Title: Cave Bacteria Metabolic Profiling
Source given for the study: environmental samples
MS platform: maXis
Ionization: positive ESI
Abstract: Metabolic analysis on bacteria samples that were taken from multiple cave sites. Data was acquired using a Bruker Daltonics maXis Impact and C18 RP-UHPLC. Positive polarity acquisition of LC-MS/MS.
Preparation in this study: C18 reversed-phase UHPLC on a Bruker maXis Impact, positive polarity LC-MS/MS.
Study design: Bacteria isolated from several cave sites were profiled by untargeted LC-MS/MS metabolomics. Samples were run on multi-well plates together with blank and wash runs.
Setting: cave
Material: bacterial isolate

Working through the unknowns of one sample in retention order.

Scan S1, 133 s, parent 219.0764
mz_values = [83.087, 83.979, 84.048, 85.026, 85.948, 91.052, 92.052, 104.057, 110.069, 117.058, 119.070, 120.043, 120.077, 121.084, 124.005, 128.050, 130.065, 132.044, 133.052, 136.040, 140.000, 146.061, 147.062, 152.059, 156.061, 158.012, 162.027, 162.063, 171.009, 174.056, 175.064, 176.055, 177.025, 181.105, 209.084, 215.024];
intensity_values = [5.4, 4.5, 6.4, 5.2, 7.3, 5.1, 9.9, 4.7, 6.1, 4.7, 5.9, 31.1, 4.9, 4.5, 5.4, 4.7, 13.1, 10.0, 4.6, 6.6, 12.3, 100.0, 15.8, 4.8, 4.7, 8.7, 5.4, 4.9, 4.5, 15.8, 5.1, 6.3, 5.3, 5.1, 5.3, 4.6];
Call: Ion C11H11N2O3+, likely [M+H]+ of C11H10N2O3; structure open.
Annotated peaks: 174.056: C10H8NO2+ loss of CH3NO; 146.061: C9H8NO+ loss of C2H3NO2; 136.040: C7H6NO2+ loss of C4H5NO; 132.044: C8H6NO+ loss of C3H5NO2; 130.065: C9H8N+ loss of C2H3NO3; 128.050: C9H6N+ loss of C2H5NO3; 120.043: C7H6NO+ loss of C4H5NO2

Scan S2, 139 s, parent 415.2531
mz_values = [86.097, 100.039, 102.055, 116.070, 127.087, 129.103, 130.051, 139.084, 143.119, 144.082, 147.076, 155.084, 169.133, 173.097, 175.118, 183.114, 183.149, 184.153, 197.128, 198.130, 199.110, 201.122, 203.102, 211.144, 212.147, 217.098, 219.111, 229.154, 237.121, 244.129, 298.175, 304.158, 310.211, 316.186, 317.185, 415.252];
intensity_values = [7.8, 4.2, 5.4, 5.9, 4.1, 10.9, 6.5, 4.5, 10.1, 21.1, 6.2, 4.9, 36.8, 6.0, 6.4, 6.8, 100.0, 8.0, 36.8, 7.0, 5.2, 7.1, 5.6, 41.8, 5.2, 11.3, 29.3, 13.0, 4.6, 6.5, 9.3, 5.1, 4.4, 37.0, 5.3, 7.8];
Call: Ion C19H35N4O6+, likely [M+H]+ of C19H34N4O6; structure open. Likely class: Polypeptides.
Annotated peaks: 415.252: precursor; 316.186: C14H26N3O5+ loss of C5H9NO; 310.211: C16H28N3O3+; 298.175: C14H24N3O4+; 244.129: C10H18N3O4+; 229.154: C11H21N2O3+; 217.098: C12H13N2O2+; 211.144: C11H19N2O2+; 203.102: C8H15N2O4+; 201.122: C9H17N2O3+; 197.128: C10H17N2O2+; 183.149: C10H19N2O+; 183.114: C9H15N2O2+; 175.118: C6H15N4O2+; 173.097: C12H13O+; 169.133: C9H17N2O+; 155.084: C12H11+; 147.076: C5H11N2O3+; 144.082: C10H10N+; 143.119: C7H15N2O+; 130.051: C5H8NO3+; 129.103: C6H13N2O+; 127.087: C6H11N2O+; 116.070: C5H10NO2+; 102.055: C4H8NO2+; 100.039: C4H6NO2+; 86.097: C5H12N+

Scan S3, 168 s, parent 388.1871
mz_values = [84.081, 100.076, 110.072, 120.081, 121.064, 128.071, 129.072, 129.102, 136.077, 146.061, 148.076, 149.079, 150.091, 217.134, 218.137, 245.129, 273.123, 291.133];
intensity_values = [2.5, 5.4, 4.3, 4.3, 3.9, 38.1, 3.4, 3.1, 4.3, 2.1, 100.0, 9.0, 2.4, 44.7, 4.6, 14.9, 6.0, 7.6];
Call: Candidate ion formulas, none certain: C20H26N3O5+ (score 0.37, explains 97%).

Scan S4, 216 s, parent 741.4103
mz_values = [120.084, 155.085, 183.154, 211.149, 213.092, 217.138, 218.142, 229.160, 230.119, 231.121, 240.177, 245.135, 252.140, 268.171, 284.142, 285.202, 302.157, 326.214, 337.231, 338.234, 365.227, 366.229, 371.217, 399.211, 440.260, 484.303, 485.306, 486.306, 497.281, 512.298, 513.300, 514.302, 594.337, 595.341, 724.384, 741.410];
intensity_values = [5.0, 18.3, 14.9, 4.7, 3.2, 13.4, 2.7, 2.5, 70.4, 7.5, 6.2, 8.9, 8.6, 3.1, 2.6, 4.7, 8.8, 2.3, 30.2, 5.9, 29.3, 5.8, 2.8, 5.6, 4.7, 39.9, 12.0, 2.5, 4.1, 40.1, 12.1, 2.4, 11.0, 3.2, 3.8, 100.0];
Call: Candidate ion formulas, none certain: C36H61N4O10S+ (score 0.24, explains 95%).

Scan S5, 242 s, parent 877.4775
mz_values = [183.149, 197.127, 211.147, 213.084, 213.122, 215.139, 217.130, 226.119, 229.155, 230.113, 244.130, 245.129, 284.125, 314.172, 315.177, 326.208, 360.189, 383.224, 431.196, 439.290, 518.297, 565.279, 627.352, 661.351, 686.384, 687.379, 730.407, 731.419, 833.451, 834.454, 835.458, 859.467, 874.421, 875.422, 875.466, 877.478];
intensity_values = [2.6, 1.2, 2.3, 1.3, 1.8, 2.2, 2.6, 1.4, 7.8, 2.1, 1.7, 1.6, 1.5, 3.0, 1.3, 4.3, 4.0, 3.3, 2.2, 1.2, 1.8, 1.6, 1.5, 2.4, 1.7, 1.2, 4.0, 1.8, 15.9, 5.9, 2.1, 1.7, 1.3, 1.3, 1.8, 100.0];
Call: Tentative composition C43H66N8NaO10+. This ion alone may not settle the call.
Annotated peaks: 877.478: precursor; 859.467: C43H64N8NaO9+ loss of H2O

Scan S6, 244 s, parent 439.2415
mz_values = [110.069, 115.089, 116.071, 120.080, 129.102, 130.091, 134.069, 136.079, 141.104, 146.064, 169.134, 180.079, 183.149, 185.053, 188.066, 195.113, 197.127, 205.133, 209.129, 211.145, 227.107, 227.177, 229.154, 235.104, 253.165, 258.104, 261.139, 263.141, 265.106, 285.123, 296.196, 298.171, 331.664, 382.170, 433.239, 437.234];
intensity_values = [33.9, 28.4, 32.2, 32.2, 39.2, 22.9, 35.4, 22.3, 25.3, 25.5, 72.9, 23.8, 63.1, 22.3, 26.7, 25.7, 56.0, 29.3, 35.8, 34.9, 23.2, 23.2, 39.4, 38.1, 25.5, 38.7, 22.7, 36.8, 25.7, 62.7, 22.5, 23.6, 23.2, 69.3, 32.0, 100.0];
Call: Fragments with one fitting formula: 141.104 C7H13N2O+, 116.071 C5H10NO2+.

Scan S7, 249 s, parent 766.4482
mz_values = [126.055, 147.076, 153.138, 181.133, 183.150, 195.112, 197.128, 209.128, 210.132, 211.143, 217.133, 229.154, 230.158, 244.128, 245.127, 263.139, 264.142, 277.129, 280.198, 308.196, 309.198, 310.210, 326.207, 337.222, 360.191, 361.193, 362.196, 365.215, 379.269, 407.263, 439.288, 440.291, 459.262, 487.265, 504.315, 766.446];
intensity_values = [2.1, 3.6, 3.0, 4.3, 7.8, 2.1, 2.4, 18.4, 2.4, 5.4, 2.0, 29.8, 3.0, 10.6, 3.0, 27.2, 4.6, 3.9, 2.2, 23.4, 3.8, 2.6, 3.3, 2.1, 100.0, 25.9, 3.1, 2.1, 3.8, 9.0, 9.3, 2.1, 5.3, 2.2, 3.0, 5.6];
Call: Ion C40H60N7O8+, likely [M+H]+ of C40H59N7O8; structure open.
Annotated peaks: 766.446: precursor; 263.139: C14H19N2O3+; 229.154: C11H21N2O3+; 209.128: C11H17N2O2+; 183.150: C10H19N2O+; 181.133: C10H17N2O+

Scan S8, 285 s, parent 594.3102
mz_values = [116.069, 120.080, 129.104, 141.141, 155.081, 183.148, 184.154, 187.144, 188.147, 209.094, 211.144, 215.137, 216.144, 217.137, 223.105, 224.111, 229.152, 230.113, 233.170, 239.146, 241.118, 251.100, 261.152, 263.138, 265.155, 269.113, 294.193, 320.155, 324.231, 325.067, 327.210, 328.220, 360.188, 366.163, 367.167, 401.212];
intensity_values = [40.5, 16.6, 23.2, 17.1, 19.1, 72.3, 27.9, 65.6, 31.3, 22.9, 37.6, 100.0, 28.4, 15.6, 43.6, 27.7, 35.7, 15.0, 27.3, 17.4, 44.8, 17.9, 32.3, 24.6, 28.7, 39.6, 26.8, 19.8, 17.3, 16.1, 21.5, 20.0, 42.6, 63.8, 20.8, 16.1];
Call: Fragments with one fitting formula: 129.104 C6H13N2O+, 116.069 C5H10NO2+.
